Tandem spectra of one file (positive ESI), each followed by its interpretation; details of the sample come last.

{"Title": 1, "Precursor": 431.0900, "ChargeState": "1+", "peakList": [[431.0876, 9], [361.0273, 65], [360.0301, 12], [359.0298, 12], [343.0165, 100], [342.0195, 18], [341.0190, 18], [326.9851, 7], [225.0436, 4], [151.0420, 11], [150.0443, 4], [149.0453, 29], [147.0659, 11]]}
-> Reads as inorganic or metal-containing ion. A better scan would help confirm this. It comes off at 16.3 min.

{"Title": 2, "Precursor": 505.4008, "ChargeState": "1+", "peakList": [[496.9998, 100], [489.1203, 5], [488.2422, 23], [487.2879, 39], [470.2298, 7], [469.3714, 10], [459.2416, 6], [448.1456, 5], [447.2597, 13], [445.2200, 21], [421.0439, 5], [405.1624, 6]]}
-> Tentative composition C30H53N2O4+. A better scan would help confirm this. Some main peaks are unassigned, so the spectrum may be mixed. It comes off at 16.3 min.

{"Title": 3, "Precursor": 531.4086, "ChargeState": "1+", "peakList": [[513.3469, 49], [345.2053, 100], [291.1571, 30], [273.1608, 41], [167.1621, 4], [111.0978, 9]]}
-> Composition C30H59O5S+; not identified further. A better scan would help confirm this. Some main peaks are unassigned, so the spectrum may be mixed. It comes off at 16.4 min.

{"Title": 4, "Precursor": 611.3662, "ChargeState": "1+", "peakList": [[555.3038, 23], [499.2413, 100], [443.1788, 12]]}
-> Tentative composition C40H52O3P+. Likely class: Benzene and substituted derivatives. It comes off at 16.4 min.
Structure candidates for C40H51O3P [M+H]+, most likely first: CC(C)(C)c1ccc(OP(Oc2ccc(-c3ccccc3)cc2)Oc2ccc(C(C)(C)C)cc2C(C)(C)C)c(C(C)(C)C)c1 (in silico): 0.10; none of these: 0.90
Peak formulas, by exact mass: 443.1788: C28H28O3P+; 499.2413: C32H36O3P+; 555.3038: C36H44O3P+ loss of C4H8

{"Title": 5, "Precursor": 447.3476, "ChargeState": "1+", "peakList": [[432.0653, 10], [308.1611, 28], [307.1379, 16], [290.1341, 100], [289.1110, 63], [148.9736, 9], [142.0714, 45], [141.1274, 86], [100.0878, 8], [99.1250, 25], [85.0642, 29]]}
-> Tentative composition C28H47O4+. Some main peaks are unassigned, so the spectrum may be mixed. It comes off at 16.5 min.

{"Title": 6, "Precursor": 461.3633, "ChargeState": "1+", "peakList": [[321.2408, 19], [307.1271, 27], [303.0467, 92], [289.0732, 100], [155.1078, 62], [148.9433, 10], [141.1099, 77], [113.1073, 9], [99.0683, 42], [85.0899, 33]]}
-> Composition C29H49O4+; not identified further. A better scan would help confirm this. Some main peaks are unassigned, so the spectrum may be mixed. It comes off at 16.6 min.

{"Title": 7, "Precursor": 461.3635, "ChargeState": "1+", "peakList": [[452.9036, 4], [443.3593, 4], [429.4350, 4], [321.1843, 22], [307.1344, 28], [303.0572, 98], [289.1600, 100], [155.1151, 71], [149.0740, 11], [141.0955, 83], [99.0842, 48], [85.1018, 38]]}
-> Composition C29H49O4+; not identified further. A better scan would help confirm this. Some main peaks are unassigned, so the spectrum may be mixed. It comes off at 16.7 min.

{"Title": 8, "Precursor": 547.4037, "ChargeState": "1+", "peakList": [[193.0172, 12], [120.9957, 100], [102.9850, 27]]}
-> Tentative composition C30H59O6S+. It comes off at 16.7 min.
Peak formulas, by exact mass: 102.9850: C3H3O2S+; 120.9957: C3H5O3S+; 193.0172: C6H9O5S+

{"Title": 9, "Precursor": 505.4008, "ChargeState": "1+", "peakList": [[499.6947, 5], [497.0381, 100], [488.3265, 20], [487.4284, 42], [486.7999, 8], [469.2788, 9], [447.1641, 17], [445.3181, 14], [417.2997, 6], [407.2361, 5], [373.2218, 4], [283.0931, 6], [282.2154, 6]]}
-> Tentative composition C30H53N2O4+. A better scan would help confirm this. Some main peaks are unassigned, so the spectrum may be mixed. It comes off at 16.8 min.

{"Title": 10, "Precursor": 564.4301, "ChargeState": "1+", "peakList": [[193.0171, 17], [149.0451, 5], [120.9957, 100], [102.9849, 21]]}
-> Likely formula C30H58O6S ([M+NH4]+, ion C30H62NO6S+). It comes off at 16.9 min.
Structure candidates for C30H58O6S [M+NH4]+, most likely first: Propanoic acid, 3,3'-sulfonylbis-, didodecyl ester, CCCCCCCCCCCCOC(=O)CCS(=O)(=O)CCC(=O)OCCCCCCCCCCCC: 0.46; none of these: 0.54
Peak formulas, by exact mass: 102.9849: C3H3O2S+; 120.9957: C3H5O3S+; 149.0451: C5H9O5+; 193.0171: C6H9O5S+

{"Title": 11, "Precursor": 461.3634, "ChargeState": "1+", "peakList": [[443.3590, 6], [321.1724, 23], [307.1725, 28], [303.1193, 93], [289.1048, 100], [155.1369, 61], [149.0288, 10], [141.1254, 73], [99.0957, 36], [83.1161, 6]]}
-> Tentative composition C29H49O4+. A better scan would help confirm this. Some main peaks are unassigned, so the spectrum may be mixed. It comes off at 16.9 min.

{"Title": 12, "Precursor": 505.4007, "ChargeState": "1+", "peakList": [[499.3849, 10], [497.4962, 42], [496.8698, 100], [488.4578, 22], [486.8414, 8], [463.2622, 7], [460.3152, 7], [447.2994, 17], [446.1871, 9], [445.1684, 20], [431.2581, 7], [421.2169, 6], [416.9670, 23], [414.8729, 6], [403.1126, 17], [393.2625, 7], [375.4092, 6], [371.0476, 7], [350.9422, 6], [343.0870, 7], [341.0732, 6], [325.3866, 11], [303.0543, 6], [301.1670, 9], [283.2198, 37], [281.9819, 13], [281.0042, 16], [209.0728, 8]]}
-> Tentative composition C30H53N2O4+. A better scan would help confirm this. Some main peaks are unassigned, so the spectrum may be mixed. It comes off at 17.0 min.

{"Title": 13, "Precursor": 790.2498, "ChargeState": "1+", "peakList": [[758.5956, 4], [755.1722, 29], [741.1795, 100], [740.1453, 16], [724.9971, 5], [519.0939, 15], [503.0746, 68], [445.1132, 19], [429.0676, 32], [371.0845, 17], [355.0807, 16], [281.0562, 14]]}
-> Reads as siloxane background ion. A better scan would help confirm this. It comes off at 17.0 min.

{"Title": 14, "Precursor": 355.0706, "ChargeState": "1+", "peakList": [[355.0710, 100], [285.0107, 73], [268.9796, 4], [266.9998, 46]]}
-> Reads as siloxane background ion. It comes off at 17.1 min.

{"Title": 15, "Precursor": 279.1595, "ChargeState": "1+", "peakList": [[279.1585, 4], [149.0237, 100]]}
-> Likely formula C16H22O4 ([M+H]+, ion C16H23O4+). Likely class: Benzene and substituted derivatives. A better scan would help confirm this. It comes off at 17.1 min.
Structure candidates for C16H22O4 [M+H]+, most likely first: Dibutyl phthalate, CCCCOC(=O)c1ccccc1C(=O)OCCCC: 0.27; Diisobutyl phthalate, CC(C)COC(=O)c1ccccc1C(=O)OCC(C)C: 0.05; Octyl hydrogen phthalate, CCCCCCCCOC(=O)c1ccccc1C(=O)O: 0.04; none of these: 0.64
Peak formulas, by exact mass: 149.0237: C8H5O3+; 279.1585: precursor

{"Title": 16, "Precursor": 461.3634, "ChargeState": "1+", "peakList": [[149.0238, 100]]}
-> Tentatively 1-O-decyl 2-O-undecyl benzene-1,2-dicarboxylate, CCCCCCCCCCCOC(=O)c1ccccc1C(=O)OCCCCCCCCCC or a related isomer (C29H48O4, [M+H]+). Likely class: Benzene and substituted derivatives. It comes off at 17.2 min.
Structure candidates for C29H48O4 [M+H]+, most likely first: 1-O-decyl 2-O-undecyl benzene-1,2-dicarboxylate, CCCCCCCCCCCOC(=O)c1ccccc1C(=O)OCCCCCCCCCC: 0.37; 1-O-decyl 2-O-(9-methyldecyl) benzene-1,2-dicarboxylate, CCCCCCCCCCOC(=O)c1ccccc1C(=O)OCCCCCCCCC(C)C: 0.10; 2-O-(8-methylnonyl) 1-O-undecyl benzene-1,2-dicarboxylate, CCCCCCCCCCCOC(=O)c1ccccc1C(=O)OCCCCCCCC(C)C: 0.05; 2-O-heptan-2-yl 1-O-tetradecyl benzene-1,2-dicarboxylate, CCCCCCCCCCCCCCOC(=O)c1ccccc1C(=O)OC(C)CCCCC: 0.03; none of these: 0.45
Peak formulas, by exact mass: 149.0238: C8H5O3+

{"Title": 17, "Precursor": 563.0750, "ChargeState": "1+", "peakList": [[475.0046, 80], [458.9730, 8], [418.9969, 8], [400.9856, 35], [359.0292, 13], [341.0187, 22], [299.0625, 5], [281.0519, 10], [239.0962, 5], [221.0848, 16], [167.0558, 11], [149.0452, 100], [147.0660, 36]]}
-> Reads as siloxane background ion. It comes off at 17.2 min.

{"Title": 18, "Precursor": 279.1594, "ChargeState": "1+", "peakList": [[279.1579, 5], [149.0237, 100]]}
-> Likely formula C16H22O4 ([M+H]+, ion C16H23O4+). Likely class: Benzene and substituted derivatives. It comes off at 17.2 min.
Structure candidates for C16H22O4 [M+H]+, most likely first: Dibutyl phthalate, CCCCOC(=O)c1ccccc1C(=O)OCCCC: 0.30; Diisobutyl phthalate, CC(C)COC(=O)c1ccccc1C(=O)OCC(C)C: 0.06; Octyl hydrogen phthalate, CCCCCCCCOC(=O)c1ccccc1C(=O)O: 0.06; none of these: 0.58
Peak formulas, by exact mass: 149.0237: C8H5O3+; 279.1579: precursor

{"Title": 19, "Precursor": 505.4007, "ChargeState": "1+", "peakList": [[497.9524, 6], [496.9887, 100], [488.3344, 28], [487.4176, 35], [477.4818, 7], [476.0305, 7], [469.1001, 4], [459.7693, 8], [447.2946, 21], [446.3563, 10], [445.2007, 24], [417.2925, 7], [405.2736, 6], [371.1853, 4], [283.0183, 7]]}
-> Tentative composition C30H53N2O4+. A better scan would help confirm this. Some main peaks are unassigned, so the spectrum may be mixed. It comes off at 17.3 min.

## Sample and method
Sample origin: Homo sapiens
Instrument: LTQ Velos ETD
Material: cerebrospinal fluid
Clinical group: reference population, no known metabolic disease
Method: LC-MS/MS lipidomics, positive mode
Study: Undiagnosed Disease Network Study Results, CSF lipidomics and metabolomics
